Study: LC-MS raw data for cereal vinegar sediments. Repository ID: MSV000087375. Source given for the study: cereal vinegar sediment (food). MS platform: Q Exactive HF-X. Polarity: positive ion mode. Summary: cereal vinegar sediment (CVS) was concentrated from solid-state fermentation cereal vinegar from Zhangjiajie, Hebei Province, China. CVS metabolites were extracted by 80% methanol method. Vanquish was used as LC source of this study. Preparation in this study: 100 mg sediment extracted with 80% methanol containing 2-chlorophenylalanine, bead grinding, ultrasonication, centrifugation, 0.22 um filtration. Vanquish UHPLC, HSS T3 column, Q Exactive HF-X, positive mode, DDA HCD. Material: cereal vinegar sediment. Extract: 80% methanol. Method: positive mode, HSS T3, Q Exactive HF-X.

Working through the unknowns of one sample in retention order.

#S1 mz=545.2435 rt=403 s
strong (>30%): 383.183 [C18H27N2O7+] 301.142 [C13H21N2O6+] 273.146 [C12H21N2O5+] 227.104 [C10H15N2O4+] 144.102 [C7H14NO2+] 116.071 [C5H10NO2+] 110.072 [C5H8N3+] 86.097 [C5H12N+] 70.066 [C4H8N+]
medium (5-30%): 527.222 323.117 322.115 [C12H20NO9+] 294.121 213.124 [C10H17N2O3+]
What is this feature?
Best ion formula, uncertain: C23H37N4O11+.

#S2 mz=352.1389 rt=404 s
strong (>30%): 334.139 257.150 235.145 220.120 179.071 [C10H11O3+] 158.118 [C8H16NO2+] 149.060 [C9H9O2+] 120.081 [C8H10N+]
medium (5-30%): 306.137 178.087 [C10H12NO2+] 144.102 [C7H14NO2+] 111.045 [C6H7O2+] 86.097 [C5H12N+] 70.066 [C4H8N+]
Identity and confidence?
Ion formula C17H22NO7+; adduct and structure open. This scan alone may not settle the call.

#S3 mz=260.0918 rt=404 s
strong (>30%): 260.092 [C14H14NO4+ precursor] 242.129 242.081 [C14H12NO3+ (loss of H2O)] 214.108 214.087 [C13H12NO2+ (loss of CH2O2)] 192.066 [C10H10NO3+ (loss of C4H4O)] 146.061 [C9H8NO+] 116.071 88.076 81.034 [C5H5O+]
medium (5-30%): 225.056 [C14H9O3+ (loss of H2O + NH3)] 197.129 196.097 148.076 [C9H10NO+]
Which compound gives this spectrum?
Likely formula C14H13NO4 ([M+H]+, ion C14H14NO4+).

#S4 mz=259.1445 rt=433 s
strong (>30%): 259.144 [C15H19N2O2+ precursor] 100.113 [C6H14N+]
medium (5-30%): 215.092 213.124 157.062 156.175 146.096 [C10H12N+] 110.084 86.097 [C5H12N+] 84.082 [C5H10N+] 84.045 [C4H6NO+] 82.038 81.034 [C5H5O+]
weak (<5%): 118.051
What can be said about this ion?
Best ion formula, uncertain: C15H19N2O2+. This scan alone may not settle the call.

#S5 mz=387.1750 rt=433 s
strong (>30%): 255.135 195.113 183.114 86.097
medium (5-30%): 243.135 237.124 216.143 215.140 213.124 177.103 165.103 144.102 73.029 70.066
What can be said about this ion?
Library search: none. Tentative formulas, best first: C17H27N2O8+ (score 0.13, explains 92%). Mass differences fit C5H8O4 to 255.135. By mass alone: 165.103 C9H13N2O+, 144.102 C7H14NO2+, 86.097 C5H12N+, 73.029 C3H5O2+, 70.066 C4H8N+.

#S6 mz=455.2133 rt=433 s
strong (>30%): 227.103 [C10H15N2O4+] 116.071 [C5H10NO2+] 72.082 [C4H10N+] 70.066 [C4H8N+]
medium (5-30%): 340.186 305.152 [C16H21N2O4+] 245.114 [C10H17N2O5+] 241.083 [C10H13N2O5+] 229.156 [C11H21N2O3+] 226.119 [C10H16N3O3+] 215.140 [C10H19N2O3+] 199.108 [C9H15N2O3+] 86.097 [C5H12N+]
weak (<5%): 183.150
Identity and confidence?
Best ion formula, uncertain: C20H31N4O8+.

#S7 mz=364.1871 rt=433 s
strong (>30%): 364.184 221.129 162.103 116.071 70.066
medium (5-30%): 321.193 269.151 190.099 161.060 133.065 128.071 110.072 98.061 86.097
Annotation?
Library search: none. Tentative formulas, best first: C18H26N3O5+ (score 0.62, explains 94%). Top candidate: [M+H]+ of C18H25N3O5. Assuming C18H26N3O5+: assigned ions: 269.151 C13H21N2O4+, 221.129 C12H17N2O2+, 190.099 C10H12N3O+, 162.103 C9H12N3+, 161.060 C10H9O2+, 133.065 C9H9O+, 128.071 C6H10NO2+, 116.071 C5H10NO2+, 110.072 C5H8N3+, 98.061 C5H8NO+, 86.097 C5H12N+, 70.066 C4H8N+.

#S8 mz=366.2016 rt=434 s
strong (>30%): 366.202 [C18H28N3O5+ precursor] 221.129 [C12H17N2O2+]
medium (5-30%): 348.150 271.166 [C13H23N2O4+ (loss of C5H5NO)] 267.135 [C13H19N2O4+ (loss of C5H9NO)] 263.175 208.061 [C10H10NO4+] 157.134 [C8H17N2O+] 144.103 [C7H14NO2+] 102.056 [C4H8NO2+] 96.045 [C5H6NO+] 86.097 [C5H12N+] 72.082 [C4H10N+] 70.066 [C4H8N+]
What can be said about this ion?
Best ion formula, uncertain: C18H28N3O5+. This ion alone may not settle the call.

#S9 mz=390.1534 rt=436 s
strong (>30%): 390.157 [C20H24NO7+ precursor] 302.104 [C16H16NO5+ (loss of C4H8O2)] 116.071 [C5H10NO2+] 70.066 [C4H8N+]
medium (5-30%): 372.147 324.199 284.093 [C16H14NO4+] 247.107 242.081 [C14H12NO3+] 136.076 [C8H10NO+] 132.066 [C5H10NO3+] 86.097 [C5H12N+] 84.045 [C4H6NO+] 72.082 [C4H10N+]
Identity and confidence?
Best ion formula, uncertain: C20H24NO7+.

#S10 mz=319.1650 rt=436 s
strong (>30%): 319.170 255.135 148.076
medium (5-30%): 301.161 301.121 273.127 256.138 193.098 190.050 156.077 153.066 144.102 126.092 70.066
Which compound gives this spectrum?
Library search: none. Tentative formulas, best first: C17H23N2O4+ (score 0.86, explains 75%). Top candidate: [M+H]+ of C17H22N2O4. Assuming C17H23N2O4+: assigned ions: 255.135 C12H19N2O4+, 193.098 C10H13N2O2+, 190.050 C10H8NO3+, 153.066 C7H9N2O2+, 148.076 C9H10NO+, 144.102 C7H14NO2+, 126.092 C7H12NO+, 70.066 C4H8N+.

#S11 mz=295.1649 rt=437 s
strong (>30%): 295.168 [C15H23N2O4+ precursor] 277.125
medium (5-30%): 278.140 [C15H20NO4+ (loss of NH3)] 259.116 225.124 [C11H17N2O3+ (loss of C4H6O)] 182.082 [C9H12NO3+] 163.040 [C9H7O3+] 136.076 [C8H10NO+] 124.076 [C7H10NO+] 102.092 [C5H12NO+] 96.045 [C5H6NO+] 86.097 [C5H12N+] 72.082 [C4H10N+] 70.066 [C4H8N+]
Identity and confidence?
Best ion formula, uncertain: C15H23N2O4+.

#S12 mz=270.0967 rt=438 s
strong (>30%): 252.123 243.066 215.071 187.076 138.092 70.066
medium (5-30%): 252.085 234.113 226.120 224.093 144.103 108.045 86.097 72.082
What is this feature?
Best ion formula, uncertain: C12H16NO6+. This ion alone may not settle the call.

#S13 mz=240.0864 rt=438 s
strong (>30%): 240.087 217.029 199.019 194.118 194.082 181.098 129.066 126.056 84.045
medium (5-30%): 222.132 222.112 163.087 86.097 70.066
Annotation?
Likely formula C11H13NO5 ([M+H]+, ion C11H14NO5+).

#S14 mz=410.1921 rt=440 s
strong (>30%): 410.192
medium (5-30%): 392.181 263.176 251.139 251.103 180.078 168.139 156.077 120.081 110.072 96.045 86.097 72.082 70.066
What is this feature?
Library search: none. Tentative formulas, best first: C19H28N3O7+ (score 0.87, explains 91%). Top candidate: [M+H]+ of C19H27N3O7. Assuming C19H28N3O7+: fragment formulas: 263.176 C15H23N2O2+, 251.139 C13H19N2O3+, 251.103 C12H15N2O4+, 180.078 C8H10N3O2+, 168.139 C10H18NO+, 156.077 C6H10N3O2+, 120.081 C8H10N+, 110.072 C5H8N3+, 96.045 C5H6NO+, 86.097 C5H12N+, 72.082 C4H10N+, 70.066 C4H8N+.

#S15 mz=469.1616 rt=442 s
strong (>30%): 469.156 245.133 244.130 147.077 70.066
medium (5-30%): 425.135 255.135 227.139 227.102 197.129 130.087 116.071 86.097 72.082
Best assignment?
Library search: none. Tentative formulas, best first: C25H21N6O4+ (score 0.31, explains 87%). By mass alone: 147.077 C5H11N2O3+, 130.087 C6H12NO2+, 116.071 C5H10NO2+, 86.097 C5H12N+, 72.082 C4H10N+, 70.066 C4H8N+.

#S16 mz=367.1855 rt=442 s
strong (>30%): 222.161 208.097 [C11H14NO3+] 174.113 [C8H16NO3+]
medium (5-30%): 349.177 [C18H25N2O5+ (loss of H2O)] 339.172 321.181 306.136 [C16H20NO5+ (loss of C2H7NO)] 256.121 162.092 [C10H12NO+] 124.076 [C7H10NO+] 110.072 86.097 [C5H12N+] 72.082 [C4H10N+] 70.066 [C4H8N+]
Best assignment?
Best ion formula, uncertain: C18H27N2O6+. This ion alone may not settle the call.

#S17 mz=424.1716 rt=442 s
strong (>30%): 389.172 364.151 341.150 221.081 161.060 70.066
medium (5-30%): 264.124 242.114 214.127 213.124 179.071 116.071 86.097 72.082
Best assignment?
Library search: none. Tentative formulas, best first: C19H26N3O8+ (score 0.30, explains 89%). By mass alone: 116.071 C5H10NO2+, 86.097 C5H12N+, 72.082 C4H10N+, 70.066 C4H8N+.

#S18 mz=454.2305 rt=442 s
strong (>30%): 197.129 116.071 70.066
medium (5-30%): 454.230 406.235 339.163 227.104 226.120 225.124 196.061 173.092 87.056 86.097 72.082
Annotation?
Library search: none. Formula: undetermined. By mass alone: 173.092 C7H13N2O3+, 116.071 C5H10NO2+, 87.056 C3H7N2O+, 86.097 C5H12N+, 72.082 C4H10N+, 70.066 C4H8N+.

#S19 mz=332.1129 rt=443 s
strong (>30%): 332.114 [C17H18NO6+ precursor] 314.138 182.082 [C9H12NO3+] 86.097 [C5H12N+]
medium (5-30%): 186.169 185.166 166.051 [C8H8NO3+] 131.050 [C9H7O+] 128.071 [C6H10NO2+] 87.101 81.034 [C5H5O+] 74.061 [C3H8NO+] 72.082 [C4H10N+] 70.066 [C4H8N+]
Annotation?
Likely formula C17H17NO6 ([M+H]+, ion C17H18NO6+).

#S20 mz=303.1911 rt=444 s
strong (>30%): 258.134 [C12H20NO5+ (loss of C2H7N)] 194.118 [C11H16NO2+] 160.097 [C7H14NO3+] 144.102 [C7H14NO2+]
medium (5-30%): 268.119 240.124 [C12H18NO4+ (loss of C2H9NO)] 230.139 [C11H20NO4+ (loss of C3H7NO)] 212.129 [C11H18NO3+ (loss of C3H9NO2)] 210.113 [C11H16NO3+ (loss of C3H11NO2)] 143.058 142.087 [C7H12NO2+] 114.092 [C6H12NO+] 97.029 [C5H5O2+] 86.097 [C5H12N+]
Annotation?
Best ion formula, uncertain: C14H27N2O5+.

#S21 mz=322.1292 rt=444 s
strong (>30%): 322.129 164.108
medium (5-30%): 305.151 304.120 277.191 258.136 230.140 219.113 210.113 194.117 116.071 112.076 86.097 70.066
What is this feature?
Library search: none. Tentative formulas, best first: C16H20NO6+ (score 0.70, explains 72%). Top candidate: [M+H]+ of C16H19NO6. Assuming C16H20NO6+: peaks explained: 304.120 C16H18NO5+, 210.113 C11H16NO3+, 164.108 C10H14NO+, 116.071 C5H10NO2+, 112.076 C6H10NO+, 86.097 C5H12N+, 70.066 C4H8N+. Mass differences fit H2O to 304.120.

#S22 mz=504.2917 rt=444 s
strong (>30%): 325.214 [C17H29N2O4+] 305.187 277.192 [C16H25N2O2+] 248.150 [C11H22NO5+] 230.139 [C11H20NO4+] 116.071 [C5H10NO2+] 86.097 [C5H12N+] 70.066 [C4H8N+]
medium (5-30%): 343.223 307.202 [C17H27N2O3+] 212.129 [C11H18NO3+] 120.081 [C8H10N+] 110.072 [C5H8N3+] 72.082 [C4H10N+]
What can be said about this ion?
Likely formula C23H41N3O9 ([M+H]+, ion C23H42N3O9+).

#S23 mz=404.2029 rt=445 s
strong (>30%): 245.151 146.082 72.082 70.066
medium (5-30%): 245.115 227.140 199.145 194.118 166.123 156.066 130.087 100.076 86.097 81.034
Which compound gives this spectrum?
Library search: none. Tentative formulas, best first: C17H30N3O8+ (score 0.39, explains 100%). By mass alone: 166.123 C10H16NO+, 146.082 C6H12NO3+, 130.087 C6H12NO2+, 100.076 C5H10NO+, 86.097 C5H12N+, 81.034 C5H5O+, 72.082 C4H10N+, 70.066 C4H8N+.

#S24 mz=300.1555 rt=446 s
strong (>30%): 254.118 237.092 178.123 [C11H16NO+] 132.102 [C6H14NO2+] 86.097 [C5H12N+] 72.082 [C4H10N+]
medium (5-30%): 283.107 255.113 189.124 [C8H17N2O3+] 183.113 [C9H15N2O2+] 169.061 [C7H9N2O3+] 130.087 [C6H12NO2+] 105.071 [C8H9+] 84.045 [C4H6NO+]
What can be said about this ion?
Best ion formula, uncertain: C13H22N3O5+.

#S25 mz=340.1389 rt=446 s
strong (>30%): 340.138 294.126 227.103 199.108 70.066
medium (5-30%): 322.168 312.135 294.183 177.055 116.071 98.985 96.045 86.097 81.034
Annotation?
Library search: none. Formula: undetermined. By mass alone: 116.071 C5H10NO2+, 96.045 C5H6NO+, 86.097 C5H12N+, 81.034 C5H5O+, 70.066 C4H8N+.

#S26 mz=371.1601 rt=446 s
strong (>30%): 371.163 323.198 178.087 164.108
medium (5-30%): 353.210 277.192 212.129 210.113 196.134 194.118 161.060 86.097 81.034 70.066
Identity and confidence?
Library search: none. Formula: undetermined. By mass alone: 164.108 C10H14NO+, 86.097 C5H12N+, 81.034 C5H5O+, 70.066 C4H8N+.

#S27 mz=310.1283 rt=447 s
strong (>30%): 178.059 177.055 [C10H9O3+] 149.060 [C9H9O2+] 136.040 [C7H6NO2+] 121.065 [C8H9O+]
medium (5-30%): 310.129 [C15H20NO6+ precursor] 292.156 267.135 265.120 250.107 146.032 97.029 [C5H5O2+] 81.034 [C5H5O+] 70.066 [C4H8N+]
Identity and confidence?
Likely formula C15H19NO6 ([M+H]+, ion C15H20NO6+).

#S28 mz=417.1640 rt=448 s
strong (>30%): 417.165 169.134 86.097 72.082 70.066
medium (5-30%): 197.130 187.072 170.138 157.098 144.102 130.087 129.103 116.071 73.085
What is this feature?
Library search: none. Tentative formulas, best first: C21H25N2O7+ (score 0.17, explains 79%). By mass alone: 169.134 C9H17N2O+, 157.098 C7H13N2O2+, 144.102 C7H14NO2+, 130.087 C6H12NO2+, 129.103 C6H13N2O+, 116.071 C5H10NO2+, 86.097 C5H12N+, 72.082 C4H10N+, 70.066 C4H8N+.

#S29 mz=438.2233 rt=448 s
strong (>30%): 438.228 [C21H32N3O7+ precursor] 279.171 [C15H23N2O3+] 210.089 182.155 [C11H20NO+] 180.102 [C10H14NO2+] 130.087 [C6H12NO2+] 96.045 [C5H6NO+] 86.097 [C5H12N+] 70.066 [C4H8N+]
medium (5-30%): 390.241 277.191 261.160 [C15H21N2O2+] 136.076 [C8H10NO+] 72.082 [C4H10N+]
What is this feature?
Best ion formula, uncertain: C21H32N3O7+. This ion alone may not settle the call.
